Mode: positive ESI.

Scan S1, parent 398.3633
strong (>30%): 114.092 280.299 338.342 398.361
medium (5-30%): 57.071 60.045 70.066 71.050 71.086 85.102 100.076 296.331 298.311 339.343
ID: C24H48NO3+; most likely C24H47NO3 as [M+H]+. No structure assigned. Class: Carboxylic acids and derivatives. It comes off at 9.3 min.
Peak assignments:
- 398.361 = C24H48NO3+ precursor
- 298.311 = C19H40NO+
- 114.092 = C6H12NO+
- 100.076 = C5H10NO+
- 85.102 = C6H13+
- 71.086 = C5H11+
- 71.050 = C4H7O+
- 70.066 = C4H8N+
- 60.045 = C2H6NO+
- 57.071 = C4H9+

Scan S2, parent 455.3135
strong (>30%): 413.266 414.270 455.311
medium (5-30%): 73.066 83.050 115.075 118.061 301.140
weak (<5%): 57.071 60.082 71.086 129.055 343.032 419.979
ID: Small ions: 83.050 C5H7O+, 73.066 C4H9O+. No formula scored well. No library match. It comes off at 9.3 min.

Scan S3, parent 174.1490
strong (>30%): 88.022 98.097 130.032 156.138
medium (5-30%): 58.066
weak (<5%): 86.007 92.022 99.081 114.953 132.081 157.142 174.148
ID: The ion is C9H20NO2+. It comes off at 9.3 min.
Chance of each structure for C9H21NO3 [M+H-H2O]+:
- 30% Triisopropanolamine, CC(O)CN(CC(C)O)CC(C)O
- 70% not listed
Peak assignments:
- 174.148 = C9H20NO2+ precursor
- 156.138 = C9H18NO+ loss of H2O
- 98.097 = C6H12N+ loss of C3H8O2
- 58.066 = C3H8N+

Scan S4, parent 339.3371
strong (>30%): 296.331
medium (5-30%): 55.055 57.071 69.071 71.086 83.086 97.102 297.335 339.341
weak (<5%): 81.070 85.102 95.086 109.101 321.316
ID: Tentatively [(Z)-icos-11-enyl]urea, CCCCCCCCC=CCCCCCCCCCCNC(N)=O or a related isomer (C21H42N2O, [M+H]+). Class: Carboximidic acids and derivatives. It comes off at 9.3 min.
Chance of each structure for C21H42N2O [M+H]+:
- 52% [(Z)-icos-11-enyl]urea, CCCCCCCCC=CCCCCCCCCCCNC(N)=O
- 48% not listed
Peak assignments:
- 339.341 = C21H43N2O+ precursor
- 296.331 = C20H42N+ loss of HNCO
- 97.102 = C7H13+
- 85.102 = C6H13+
- 83.086 = C6H11+
- 71.086 = C5H11+
- 69.071 = C5H9+
- 57.071 = C4H9+
- 55.055 = C4H7+

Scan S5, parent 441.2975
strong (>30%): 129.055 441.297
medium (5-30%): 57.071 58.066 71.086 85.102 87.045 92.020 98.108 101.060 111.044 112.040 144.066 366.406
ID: C26H42NaO4+; most likely C26H42O4 as [M+Na]+. No structure assigned. Class: Benzene and substituted derivatives. Another ion of the same compound would help confirm this. It comes off at 9.3 min.
Peak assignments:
- 441.297 = C26H42NaO4+ precursor
- 129.055 = C6H9O3+
- 111.044 = C6H7O2+
- 101.060 = C5H9O2+
- 87.045 = C4H7O2+
- 85.102 = C6H13+
- 71.086 = C5H11+
- 57.071 = C4H9+

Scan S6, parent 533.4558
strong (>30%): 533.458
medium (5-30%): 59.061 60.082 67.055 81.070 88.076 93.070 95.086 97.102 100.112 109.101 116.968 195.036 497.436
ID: Tentative composition C32H62NaO4+. Another ion of the same compound would help confirm this. It comes off at 9.3 min.

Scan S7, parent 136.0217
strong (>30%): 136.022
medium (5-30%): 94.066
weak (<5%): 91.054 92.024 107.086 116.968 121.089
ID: No formula scored well. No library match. It comes off at 9.4 min.

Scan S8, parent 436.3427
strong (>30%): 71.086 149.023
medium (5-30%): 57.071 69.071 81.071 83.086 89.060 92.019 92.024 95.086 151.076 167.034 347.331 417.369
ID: C26H46NO4+; most likely C26H42O4 as [M+NH4]+. No structure assigned. Class: Benzene and substituted derivatives. It comes off at 9.4 min.
Chance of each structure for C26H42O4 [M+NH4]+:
- 18% Diisononyl phthalate, CC(C)CCCCCCOC(=O)c1ccccc1C(=O)OCCCCCCC(C)C
- 3% 4-(16-methylheptadecoxycarbonyl)benzoic acid, CC(C)CCCCCCCCCCCCCCCOC(=O)c1ccc(C(=O)O)cc1
- 3% 3-octadecoxycarbonylbenzoic acid, CCCCCCCCCCCCCCCCCCOC(=O)c1cccc(C(=O)O)c1
- 76% not listed
Peak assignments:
- 347.331 = C24H43O+ loss of C2H3NO3
- 167.034 = C8H7O4+
- 151.076 = C9H11O2+
- 149.023 = C8H5O3+
- 95.086 = C7H11+
- 83.086 = C6H11+
- 81.071 = C6H9+
- 71.086 = C5H11+
- 69.071 = C5H9+
- 57.071 = C4H9+

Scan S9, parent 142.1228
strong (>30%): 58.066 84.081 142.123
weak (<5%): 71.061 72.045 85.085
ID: C8H16NO+; most likely C8H15NO as [M+H]+. No structure assigned. It comes off at 9.4 min.
Peak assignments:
- 142.123 = C8H16NO+ precursor
- 84.081 = C5H10N+ loss of C3H6O
- 58.066 = C3H8N+ loss of C5H8O

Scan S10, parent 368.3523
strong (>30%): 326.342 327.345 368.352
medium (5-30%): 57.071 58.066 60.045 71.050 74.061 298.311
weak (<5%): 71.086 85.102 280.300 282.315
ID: The ion is C23H46NO2+. It comes off at 9.4 min.

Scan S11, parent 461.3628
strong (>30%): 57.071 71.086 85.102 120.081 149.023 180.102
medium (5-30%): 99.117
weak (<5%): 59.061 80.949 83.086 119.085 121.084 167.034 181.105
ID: Ranked ion formulas (unconfirmed): C29H49O4+, score 0.79. If C29H49O4+: fragment formulas: 149.023 C8H5O3+, 99.117 C7H15+, 85.102 C6H13+, 71.086 C5H11+, 57.071 C4H9+. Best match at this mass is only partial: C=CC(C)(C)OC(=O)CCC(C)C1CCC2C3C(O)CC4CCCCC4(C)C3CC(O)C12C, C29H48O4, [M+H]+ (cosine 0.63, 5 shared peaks). It comes off at 9.4 min.

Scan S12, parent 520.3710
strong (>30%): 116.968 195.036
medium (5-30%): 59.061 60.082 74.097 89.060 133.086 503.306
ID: Small ions: 89.060 C4H9O2+, 74.097 C4H12N+. No formula scored well. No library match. It comes off at 9.5 min.

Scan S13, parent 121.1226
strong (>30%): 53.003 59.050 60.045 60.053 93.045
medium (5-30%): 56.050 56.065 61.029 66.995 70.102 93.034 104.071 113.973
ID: No formula scored well. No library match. It comes off at 9.5 min.

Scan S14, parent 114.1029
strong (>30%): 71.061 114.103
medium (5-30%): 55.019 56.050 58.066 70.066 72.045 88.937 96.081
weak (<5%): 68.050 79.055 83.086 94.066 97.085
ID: C5H12N3+; most likely C5H11N3 as [M+H]+. No structure assigned. It comes off at 9.5 min.
Peak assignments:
- 114.103 = C5H12N3+ precursor
- 71.061 = C3H7N2+ loss of C2H5N
- 70.066 = C4H8N+ loss of CH4N2
- 58.066 = C3H8N+ loss of C2H4N2
- 56.050 = C3H6N+ loss of C2H6N2

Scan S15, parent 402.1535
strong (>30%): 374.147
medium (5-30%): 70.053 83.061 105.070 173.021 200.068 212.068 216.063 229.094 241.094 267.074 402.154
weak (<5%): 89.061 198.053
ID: Small ions: 105.070 C8H9+, 83.061 C4H7N2+. Ranked ion formulas (unconfirmed): C15H22ClN9NaO+, score 0.40. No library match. It comes off at 9.5 min.

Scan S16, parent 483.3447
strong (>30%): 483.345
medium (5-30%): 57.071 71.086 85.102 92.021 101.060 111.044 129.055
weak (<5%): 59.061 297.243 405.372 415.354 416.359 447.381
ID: Tentatively 2-O-(8-methylnonyl) 1-O-undecyl benzene-1,2-dicarboxylate, CCCCCCCCCCCOC(=O)c1ccccc1C(=O)OCCCCCCCC(C)C or a related isomer (C29H48O4, [M+Na]+). Class: Benzene and substituted derivatives. Another ion of the same compound would help confirm this. It comes off at 9.5 min.
Peak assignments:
- 483.345 = C29H48NaO4+ precursor
- 297.243 = C18H33O3+
- 129.055 = C6H9O3+
- 111.044 = C6H7O2+
- 101.060 = C5H9O2+
- 85.102 = C6H13+
- 71.086 = C5H11+
- 57.071 = C4H9+

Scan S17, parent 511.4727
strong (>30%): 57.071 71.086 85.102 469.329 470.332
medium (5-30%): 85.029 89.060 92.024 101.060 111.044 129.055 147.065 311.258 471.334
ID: The ion is C32H63O4+. Class: Fatty Acyls. It comes off at 9.5 min.
Peak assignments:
- 147.065 = C6H11O4+
- 129.055 = C6H9O3+
- 111.044 = C6H7O2+
- 101.060 = C5H9O2+
- 85.102 = C6H13+
- 85.029 = C4H5O2+
- 71.086 = C5H11+
- 57.071 = C4H9+

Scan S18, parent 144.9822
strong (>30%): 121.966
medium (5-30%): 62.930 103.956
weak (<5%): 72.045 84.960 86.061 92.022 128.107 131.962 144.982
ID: Likely inorganic or metal-containing ion. It comes off at 9.5 min.

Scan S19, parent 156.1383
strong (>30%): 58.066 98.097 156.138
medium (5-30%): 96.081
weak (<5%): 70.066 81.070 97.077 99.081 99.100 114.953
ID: [M+H]+ of C9H17NO; best candidate, uncertain: Triacetonamine, CC1(C)CC(=O)CC(C)(C)N1. It comes off at 9.5 min.
Chance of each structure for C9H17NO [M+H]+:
- 66% Triacetonamine, CC1(C)CC(=O)CC(C)(C)N1
- 34% not listed
Peak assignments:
- 156.138 = C9H18NO+ precursor
- 99.081 = C6H11O+ loss of C3H7N
- 98.097 = C6H12N+ loss of C3H6O
- 96.081 = C6H10N+ loss of C3H8O
- 58.066 = C3H8N+ loss of C6H10O

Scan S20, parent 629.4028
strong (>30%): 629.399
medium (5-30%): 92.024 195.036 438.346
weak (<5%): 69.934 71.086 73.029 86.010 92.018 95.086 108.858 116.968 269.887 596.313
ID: Small ions: 95.086 C7H11+, 92.024 C4H2N3+, 73.029 C3H5O2+, 71.086 C5H11+. No formula scored well. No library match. It comes off at 9.6 min.

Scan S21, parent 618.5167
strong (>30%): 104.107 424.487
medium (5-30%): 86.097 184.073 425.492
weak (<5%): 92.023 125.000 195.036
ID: Small ions: 104.107 C5H14NO+, 86.097 C5H12N+. No formula scored well. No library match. It comes off at 9.6 min.

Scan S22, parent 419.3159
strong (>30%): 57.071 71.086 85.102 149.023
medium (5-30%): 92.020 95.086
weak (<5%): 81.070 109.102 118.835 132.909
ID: C26H43O4+; most likely C26H42O4 as [M+H]+. No structure assigned. Class: Benzene and substituted derivatives. It comes off at 9.7 min.
Chance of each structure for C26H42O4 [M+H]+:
- 30% Diisononyl phthalate, CC(C)CCCCCCOC(=O)c1ccccc1C(=O)OCCCCCCC(C)C
- 5% Bis(3,5,5-trimethylhexyl) phthalate, CC(CCOC(=O)c1ccccc1C(=O)OCCC(C)CC(C)(C)C)CC(C)(C)C
- 3% bis(2,4-dimethylheptyl) benzene-1,2-dicarboxylate, CCCC(C)CC(C)COC(=O)c1ccccc1C(=O)OCC(C)CC(C)CCC
- 62% not listed
Peak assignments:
- 149.023 = C8H5O3+
- 109.102 = C8H13+
- 95.086 = C7H11+
- 85.102 = C6H13+
- 81.070 = C6H9+
- 71.086 = C5H11+
- 57.071 = C4H9+

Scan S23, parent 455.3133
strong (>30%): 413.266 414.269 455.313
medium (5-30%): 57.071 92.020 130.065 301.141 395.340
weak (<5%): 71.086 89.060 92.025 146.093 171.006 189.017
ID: Tentative composition C27H44NaO4+. This scan alone may not settle the call. It comes off at 9.7 min.

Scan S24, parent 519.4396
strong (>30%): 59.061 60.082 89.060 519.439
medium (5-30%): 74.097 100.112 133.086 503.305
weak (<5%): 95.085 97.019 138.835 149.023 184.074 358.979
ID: The ion is C31H60NaO4+. Another ion of the same compound would help confirm this. It comes off at 9.7 min.

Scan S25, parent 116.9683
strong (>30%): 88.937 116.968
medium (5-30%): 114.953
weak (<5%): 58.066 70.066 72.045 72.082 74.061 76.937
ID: Likely inorganic or metal-containing ion. It comes off at 9.7 min.

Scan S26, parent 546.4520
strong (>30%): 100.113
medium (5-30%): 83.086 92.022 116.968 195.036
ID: Ranked ion formulas (unconfirmed): C34H60NO4+, score 0.62. If C34H60NO4+: main product ions: 100.113 C6H14N+, 83.086 C6H11+. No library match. It comes off at 9.7 min.

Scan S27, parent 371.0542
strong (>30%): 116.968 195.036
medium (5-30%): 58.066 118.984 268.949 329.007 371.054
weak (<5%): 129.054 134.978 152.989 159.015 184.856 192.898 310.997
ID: Likely metal adduct ion. It comes off at 9.7 min.

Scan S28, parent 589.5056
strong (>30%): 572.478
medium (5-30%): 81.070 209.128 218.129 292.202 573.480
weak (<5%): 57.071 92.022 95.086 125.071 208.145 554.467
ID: C35H65N4O3+; most likely C35H61N3O3 as [M+NH4]+. No structure assigned. It comes off at 9.8 min.

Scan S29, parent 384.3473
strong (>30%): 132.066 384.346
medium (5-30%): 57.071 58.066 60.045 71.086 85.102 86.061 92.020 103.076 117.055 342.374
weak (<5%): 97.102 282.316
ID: Small ions: 132.066 C5H10NO3+, 117.055 C5H9O3+, 103.076 C5H11O2+, 97.102 C7H13+, 86.061 C4H8NO+, 85.102 C6H13+, 71.086 C5H11+. No formula scored well. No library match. It comes off at 9.8 min.

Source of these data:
Organism or sample type: Homo sapiens
MS platform: Q-Exactive MS
Study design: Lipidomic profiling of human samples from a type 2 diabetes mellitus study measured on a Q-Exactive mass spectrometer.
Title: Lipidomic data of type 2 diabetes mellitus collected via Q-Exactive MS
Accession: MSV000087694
